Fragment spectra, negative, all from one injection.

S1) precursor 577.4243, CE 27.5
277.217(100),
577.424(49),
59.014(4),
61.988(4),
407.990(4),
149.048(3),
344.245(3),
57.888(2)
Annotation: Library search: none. Formula candidates: C33H57N2O6-, score 0.10.

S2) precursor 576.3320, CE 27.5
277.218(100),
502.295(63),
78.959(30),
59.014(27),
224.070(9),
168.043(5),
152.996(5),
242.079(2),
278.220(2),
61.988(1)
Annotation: C28H51NO9P-; most likely C26H48NO7P as [M+CH3COO]-. No structure assigned. Likely class: Glycerophospholipids.
Annotated peaks: 502.295 C25H45NO7P- (C3H6O2 lost); 277.218 C18H29O2-; 224.070 C7H15NO5P-; 168.043 C4H11NO4P-; 152.996 C3H6O5P-; 78.959 O3P-; 59.014 C2H3O2-

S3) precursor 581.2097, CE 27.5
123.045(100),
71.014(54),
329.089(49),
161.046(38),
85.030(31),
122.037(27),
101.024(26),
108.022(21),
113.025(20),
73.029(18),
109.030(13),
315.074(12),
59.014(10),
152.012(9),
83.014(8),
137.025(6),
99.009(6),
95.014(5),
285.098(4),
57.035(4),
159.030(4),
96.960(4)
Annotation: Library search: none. Formula candidates: C24H37O16-, score 0.76. Under C24H37O16-: main product ions: 329.089 C14H17O9-, 161.046 C6H9O5-, 137.025 C7H5O3-, 123.045 C7H7O2-, 113.025 C5H5O3-, 109.030 C6H5O2-, 101.024 C4H5O3-, 99.009 C4H3O3-, 95.014 C5H3O2-, 85.030 C4H5O2-, 83.014 C4H3O2-, 73.029 C3H5O2-, 71.014 C3H3O2-, 59.014 C2H3O2-.

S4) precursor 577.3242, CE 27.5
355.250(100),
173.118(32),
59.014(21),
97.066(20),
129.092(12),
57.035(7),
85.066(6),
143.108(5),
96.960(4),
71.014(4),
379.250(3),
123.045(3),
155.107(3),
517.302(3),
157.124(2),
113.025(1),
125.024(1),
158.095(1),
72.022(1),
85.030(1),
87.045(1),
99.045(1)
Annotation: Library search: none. Formula candidates: C28H49O12-, score 0.58; C29H45N4O8-, score 0.09. Under C28H49O12-: fragment formulas: 355.250 C20H35O5-, 173.118 C9H17O3-, 143.108 C8H15O2-, 129.092 C7H13O2-, 97.066 C6H9O-, 85.066 C5H9O-, 59.014 C2H3O2-, 57.035 C3H5O-.

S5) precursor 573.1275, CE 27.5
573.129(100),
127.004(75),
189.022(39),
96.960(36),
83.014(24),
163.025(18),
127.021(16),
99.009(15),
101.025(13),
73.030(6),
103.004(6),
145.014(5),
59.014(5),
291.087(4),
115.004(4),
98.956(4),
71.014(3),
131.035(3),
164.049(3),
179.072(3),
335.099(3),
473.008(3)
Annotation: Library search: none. No formula scored well. Low-mass fragments fit 145.014 C5H5O5-, 127.004 C5H3O4-, 115.004 C4H3O4-, 103.004 C3H3O4-, 101.025 C4H5O3-, 99.009 C4H3O3-, 83.014 C4H3O2-, 73.030 C3H5O2-, 59.014 C2H3O2-.

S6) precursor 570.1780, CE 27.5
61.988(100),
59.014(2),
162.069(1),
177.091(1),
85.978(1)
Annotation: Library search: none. Formula candidates: C32H28NO9-, score 0.24.

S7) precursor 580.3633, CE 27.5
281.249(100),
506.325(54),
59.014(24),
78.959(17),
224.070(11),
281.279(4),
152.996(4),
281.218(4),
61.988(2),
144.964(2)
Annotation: A weak lead: LPC 18:1, C26H52NO7P, [M+CH3COO]-.
Annotated peaks: 506.325 C25H49NO7P- (C3H6O2 lost); 281.249 C18H33O2-; 224.070 C7H15NO5P-; 78.959 O3P-; 59.014 C2H3O2-

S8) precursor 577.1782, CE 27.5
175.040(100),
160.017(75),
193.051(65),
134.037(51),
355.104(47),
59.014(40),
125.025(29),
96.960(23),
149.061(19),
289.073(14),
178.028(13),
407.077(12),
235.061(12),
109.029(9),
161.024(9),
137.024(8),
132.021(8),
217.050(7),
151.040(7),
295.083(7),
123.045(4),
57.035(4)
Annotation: C24H33O16-; most likely C22H30O14 as [M+CH3COO]-. No structure assigned.
Ranked candidates for C22H30O14 [M+CH3COO]-: Arillatose B, COc1cc(C=CC(=O)OCC2OC(OC3(CO)OC(CO)C(O)C3O)C(O)C(O)C2O)ccc1O: 0.15; other: 0.85
Annotated peaks: 355.104 C16H19O9-; 295.083 C14H15O7-; 289.073 C15H13O6-; 235.061 C12H11O5-; 217.050 C12H9O4-; 193.051 C10H9O4-; 178.028 C9H6O4-•; 175.040 C10H7O3-; 161.024 C9H5O3-; 151.040 C8H7O3-; 149.061 C9H9O2-; 137.024 C7H5O3-; 134.037 C8H6O2-•; 125.025 C6H5O3-; 123.045 C7H7O2-; 109.029 C6H5O2-; 59.014 C2H3O2-; 57.035 C3H5O-

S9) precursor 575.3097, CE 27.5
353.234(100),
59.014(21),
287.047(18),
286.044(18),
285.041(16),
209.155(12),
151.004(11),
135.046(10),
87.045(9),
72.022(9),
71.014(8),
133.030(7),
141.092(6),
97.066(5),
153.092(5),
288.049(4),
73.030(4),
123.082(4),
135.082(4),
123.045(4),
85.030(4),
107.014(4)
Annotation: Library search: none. No formula scored well. Low-mass fragments fit 141.092 C8H13O2-, 87.045 C4H7O2-, 71.014 C3H3O2-, 59.014 C2H3O2-.

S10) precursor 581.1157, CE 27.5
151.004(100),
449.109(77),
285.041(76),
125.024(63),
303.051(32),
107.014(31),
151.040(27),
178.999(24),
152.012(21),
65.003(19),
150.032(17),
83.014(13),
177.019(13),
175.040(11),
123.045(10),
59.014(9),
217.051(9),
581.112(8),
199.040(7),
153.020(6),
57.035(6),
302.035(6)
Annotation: C25H25O16-; most likely C24H24O14 as [M+HCOO]-. No structure assigned.
Annotated peaks: 581.112 precursor; 449.109 C21H21O11- (C4H4O5 lost); 303.051 C15H11O7-; 285.041 C15H9O6-; 217.051 C12H9O4-; 199.040 C12H7O3-; 177.019 C9H5O4-; 175.040 C10H7O3-; 153.020 C7H5O4-; 152.012 C7H4O4-•; 151.040 C8H7O3-; 150.032 C8H6O3-•; 125.024 C6H5O3-; 123.045 C7H7O2-; 83.014 C4H3O2-; 65.003 C4HO-; 59.014 C2H3O2-; 57.035 C3H5O-

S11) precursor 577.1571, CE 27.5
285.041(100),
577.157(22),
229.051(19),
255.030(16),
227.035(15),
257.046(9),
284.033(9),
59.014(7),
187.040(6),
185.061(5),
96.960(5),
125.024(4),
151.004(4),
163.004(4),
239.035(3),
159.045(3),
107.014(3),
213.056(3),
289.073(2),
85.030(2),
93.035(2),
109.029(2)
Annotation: Tentatively CC1OC(OC2C(C)OC(Oc3c(-c4ccc(O)cc4)oc4cc(O)cc(O)c4c3=O)C(O)C2O)C(O)C(O)C1O or a related isomer (C27H30O14, [M-H]-).
Ranked candidates for C27H30O14 [M-H]-: CC1OC(OC2C(C)OC(Oc3c(-c4ccc(O)cc4)oc4cc(O)cc(O)c4c3=O)C(O)C2O)C(O)C(O)C1O: 0.16; CC1OC(OC2C(O)C(C)OC(Oc3c(-c4ccc(O)cc4)oc4cc(O)cc(O)c4c3=O)C2O)C(O)C(O)C1O: 0.12; other: 0.72
Annotated peaks: 577.157 precursor; 285.041 C15H9O6-; 257.046 C14H9O5-; 229.051 C13H9O4-; 227.035 C13H7O4-; 187.040 C11H7O3-; 185.061 C12H9O2-; 125.024 C6H5O3-; 59.014 C2H3O2-

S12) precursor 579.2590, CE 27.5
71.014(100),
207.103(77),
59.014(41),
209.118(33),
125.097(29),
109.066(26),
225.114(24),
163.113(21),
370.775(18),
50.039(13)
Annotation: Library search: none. Formula candidates: C33H39O9-, score 0.75. If right, neutral C33H40O9, [M-H]-. Under C33H39O9-: fragment formulas: 225.114 C12H17O4-, 209.118 C12H17O3-, 207.103 C12H15O3-, 163.113 C11H15O-, 125.097 C8H13O-, 109.066 C7H9O-, 71.014 C3H3O2-, 59.014 C2H3O2-.

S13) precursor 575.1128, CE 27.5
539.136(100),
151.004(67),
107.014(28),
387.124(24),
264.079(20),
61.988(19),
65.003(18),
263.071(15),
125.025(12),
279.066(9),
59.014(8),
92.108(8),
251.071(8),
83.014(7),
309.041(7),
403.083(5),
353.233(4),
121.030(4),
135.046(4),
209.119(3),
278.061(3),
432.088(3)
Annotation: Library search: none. No formula scored well. Neutral losses: HCl to 539.136. Low-mass fragments fit 125.025 C6H5O3-, 83.014 C4H3O2-, 59.014 C2H3O2-.

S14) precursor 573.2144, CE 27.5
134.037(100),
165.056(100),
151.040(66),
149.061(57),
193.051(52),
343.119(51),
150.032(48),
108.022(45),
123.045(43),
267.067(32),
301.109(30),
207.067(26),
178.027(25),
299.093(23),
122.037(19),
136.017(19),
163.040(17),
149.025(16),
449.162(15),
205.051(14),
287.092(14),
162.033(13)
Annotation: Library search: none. Formula candidates: C33H33O9-, score 0.20. Low-mass fragments fit 123.045 C7H7O2-.

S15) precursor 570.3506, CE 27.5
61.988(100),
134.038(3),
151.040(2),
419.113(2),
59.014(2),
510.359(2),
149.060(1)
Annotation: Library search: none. Formula candidates: C26H52NO12-, score 0.50.

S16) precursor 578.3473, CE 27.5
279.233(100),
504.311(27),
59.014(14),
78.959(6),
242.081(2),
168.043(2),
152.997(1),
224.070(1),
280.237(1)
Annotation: A weak lead: LPC 18:2, C26H50NO7P, [M+CH3COO]-.
Annotated peaks: 504.311 C25H47NO7P- (C3H6O2 lost); 279.233 C18H31O2-; 78.959 O3P-; 59.014 C2H3O2-

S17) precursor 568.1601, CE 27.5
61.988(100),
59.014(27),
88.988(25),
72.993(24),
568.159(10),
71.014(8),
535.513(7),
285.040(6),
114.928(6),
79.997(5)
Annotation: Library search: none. Formula candidates: C32H26NO9-, score 0.45; C24H30N3O11S-, score 0.33. Low-mass fragments fit 72.993 C2HO3-, 71.014 C3H3O2-, 59.014 C2H3O2-.

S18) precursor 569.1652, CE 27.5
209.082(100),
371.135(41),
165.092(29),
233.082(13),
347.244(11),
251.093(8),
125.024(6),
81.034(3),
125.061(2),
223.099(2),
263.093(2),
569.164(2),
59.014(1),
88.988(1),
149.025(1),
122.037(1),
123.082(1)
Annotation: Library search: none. Formula candidates: C29H29O12-, score 0.73. If right, neutral C29H30O12, [M-H]-. Under C29H29O12-: fragment formulas: 371.135 C17H23O9-, 251.093 C13H15O5-, 233.082 C13H13O4-, 209.082 C11H13O4-, 165.092 C10H13O2-, 125.024 C6H5O3-.

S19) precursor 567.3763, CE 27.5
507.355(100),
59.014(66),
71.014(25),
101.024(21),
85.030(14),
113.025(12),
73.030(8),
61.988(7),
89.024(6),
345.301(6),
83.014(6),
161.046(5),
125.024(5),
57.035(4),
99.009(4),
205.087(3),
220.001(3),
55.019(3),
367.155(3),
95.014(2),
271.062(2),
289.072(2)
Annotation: Ion formula probably C28H55O11-.
Annotated peaks: 507.355 C26H51O9- (C2H4O2 lost); 345.301 C20H41O4-; 161.046 C6H9O5-; 125.024 C6H5O3-; 113.025 C5H5O3-; 101.024 C4H5O3-; 89.024 C3H5O3-; 85.030 C4H5O2-; 83.014 C4H3O2-; 73.030 C3H5O2-; 71.014 C3H3O2-; 59.014 C2H3O2-; 57.035 C3H5O-

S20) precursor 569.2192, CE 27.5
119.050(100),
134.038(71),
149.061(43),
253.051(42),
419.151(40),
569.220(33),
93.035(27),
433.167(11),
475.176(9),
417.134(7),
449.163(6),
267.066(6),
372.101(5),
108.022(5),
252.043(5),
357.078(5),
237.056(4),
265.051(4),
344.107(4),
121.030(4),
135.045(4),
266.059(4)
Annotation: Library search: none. Formula candidates: C34H33O8-, score 0.33. Low-mass fragments fit 93.035 C6H5O-.

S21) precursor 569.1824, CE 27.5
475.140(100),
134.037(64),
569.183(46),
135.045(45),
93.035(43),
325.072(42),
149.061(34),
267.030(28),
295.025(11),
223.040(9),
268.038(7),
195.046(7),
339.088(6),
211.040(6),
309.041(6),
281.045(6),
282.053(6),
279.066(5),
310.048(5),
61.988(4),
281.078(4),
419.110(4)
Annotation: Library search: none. Formula candidates: C33H29O9-, score 0.68. If right, neutral C33H30O9, [M-H]-. Under C33H29O9-: main product ions: 475.140 C27H23O8-, 339.088 C19H15O6-, 325.072 C18H13O6-, 309.041 C17H9O6-, 281.045 C16H9O5-, 279.066 C17H11O4-, 211.040 C13H7O3-, 195.046 C13H7O2-, 149.061 C9H9O2-, 135.045 C8H7O2-, 93.035 C6H5O-.

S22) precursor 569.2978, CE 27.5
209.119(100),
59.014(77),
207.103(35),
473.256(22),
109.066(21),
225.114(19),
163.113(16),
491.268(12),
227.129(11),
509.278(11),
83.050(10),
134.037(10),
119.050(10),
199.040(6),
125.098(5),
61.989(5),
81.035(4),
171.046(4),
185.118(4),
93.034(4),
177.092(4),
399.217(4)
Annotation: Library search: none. Formula candidates: C29H45O11-, score 0.66. Under C29H45O11-: fragment formulas: 509.278 C27H41O9-, 491.268 C27H39O8-, 473.256 C27H37O7-, 227.129 C12H19O4-, 225.114 C12H17O4-, 209.119 C12H17O3-, 207.103 C12H15O3-, 199.040 C12H7O3-, 163.113 C11H15O-, 125.098 C8H13O-, 119.050 C8H7O-, 109.066 C7H9O-, 83.050 C5H7O-, 81.035 C5H5O-, 59.014 C2H3O2-. Neutral losses: C2H4O2 to 509.278.

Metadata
Organism listed for the study: Cercis glabra
Acquired on: Q Exactive
Title: Reference metabolome of Cercis glabra, several tissues, redundant spectra removed
